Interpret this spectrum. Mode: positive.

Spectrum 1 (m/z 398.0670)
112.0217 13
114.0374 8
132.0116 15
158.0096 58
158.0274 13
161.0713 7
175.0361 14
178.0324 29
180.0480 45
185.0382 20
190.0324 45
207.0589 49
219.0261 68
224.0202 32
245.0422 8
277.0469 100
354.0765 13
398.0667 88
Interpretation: Neutral losses: CO2 to 354.0765. Main product ions: 277.0469 C13H13N2OS2+, 224.0202 C10H10NOS2+, 207.0589 C10H11N2OS+, 190.0324 C10H8NOS+, 180.0480 C9H10NOS+, 158.0096 C6H8NS2+. Tentative composition C16H20N3O3S3+. Elutes at 292 s.

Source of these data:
Organism: Brevibacillus sp. BC25
Acquired on: Q Exactive
Study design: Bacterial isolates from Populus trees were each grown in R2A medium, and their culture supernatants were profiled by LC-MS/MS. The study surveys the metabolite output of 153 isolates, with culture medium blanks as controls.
Strain: Brevibacillus sp. BC25
Method: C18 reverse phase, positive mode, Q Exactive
Medium: R2A
Extract: methanol-water (1:1)
Material: culture supernatant
Study: Populus trees 153 microbial isolates
MassIVE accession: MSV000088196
